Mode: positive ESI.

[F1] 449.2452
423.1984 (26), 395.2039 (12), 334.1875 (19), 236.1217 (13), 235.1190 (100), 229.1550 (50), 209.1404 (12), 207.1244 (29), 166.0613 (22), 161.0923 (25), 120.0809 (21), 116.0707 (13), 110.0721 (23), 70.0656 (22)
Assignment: Likely magnesium adduct ion: MgC17H37N4O8+. Confidence 0.81. Retention time: 3.7 min.

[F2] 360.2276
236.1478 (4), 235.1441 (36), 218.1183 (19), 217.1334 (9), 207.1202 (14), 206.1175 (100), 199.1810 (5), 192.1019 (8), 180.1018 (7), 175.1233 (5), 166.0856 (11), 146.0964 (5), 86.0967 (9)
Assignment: Ion formula probably C20H30N3O3+. Confidence 0.73. Retention time: 3.7 min.

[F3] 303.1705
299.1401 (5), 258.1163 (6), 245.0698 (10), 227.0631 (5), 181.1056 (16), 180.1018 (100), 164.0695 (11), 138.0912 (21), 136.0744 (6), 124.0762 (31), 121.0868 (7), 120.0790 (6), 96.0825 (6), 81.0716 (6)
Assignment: Ion formula probably C17H23N2O3+. Confidence 0.53. Retention time: 3.7 min.

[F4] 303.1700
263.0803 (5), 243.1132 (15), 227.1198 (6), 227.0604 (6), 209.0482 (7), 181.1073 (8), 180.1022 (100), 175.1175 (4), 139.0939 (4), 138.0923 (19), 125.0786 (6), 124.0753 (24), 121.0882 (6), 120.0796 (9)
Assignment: Ion formula probably C17H23N2O3+. May be an in-source fragment. Confidence 0.71. Retention time: 3.8 min.

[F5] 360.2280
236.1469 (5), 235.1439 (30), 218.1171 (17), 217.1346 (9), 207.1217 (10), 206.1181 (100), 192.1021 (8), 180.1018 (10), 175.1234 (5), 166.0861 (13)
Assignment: Ion formula probably C20H30N3O3+. Confidence 0.73. Retention time: 3.8 min.

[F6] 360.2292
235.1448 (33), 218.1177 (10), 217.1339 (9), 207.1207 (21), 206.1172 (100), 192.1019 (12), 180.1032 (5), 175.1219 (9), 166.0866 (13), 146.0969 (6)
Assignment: Ion formula probably C20H30N3O3+. Confidence 0.73. Retention time: 3.8 min.

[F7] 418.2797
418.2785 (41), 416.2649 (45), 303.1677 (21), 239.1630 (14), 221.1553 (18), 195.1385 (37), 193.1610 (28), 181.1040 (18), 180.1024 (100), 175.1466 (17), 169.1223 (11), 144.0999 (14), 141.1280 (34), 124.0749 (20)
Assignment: Likely formula C21H39NO7 ([M+H]+, ion C21H40NO7+). This scan alone may not settle the call. Confidence 0.75. Retention time: 3.8 min.

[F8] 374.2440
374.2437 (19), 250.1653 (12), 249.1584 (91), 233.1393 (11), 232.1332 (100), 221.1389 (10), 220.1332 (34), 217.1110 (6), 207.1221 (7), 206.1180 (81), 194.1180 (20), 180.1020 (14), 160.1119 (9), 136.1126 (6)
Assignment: Likely formula C21H31N3O3 ([M+H]+, ion C21H32N3O3+). Confidence 0.85. Retention time: 3.8 min.

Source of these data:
Organism: Acinonyx jubatus
Mass spectrometer: maXis
Health: healthy
Method: C18 positive ESI maXis
Material: feces
Treatment: original diet (Special Beef)
Data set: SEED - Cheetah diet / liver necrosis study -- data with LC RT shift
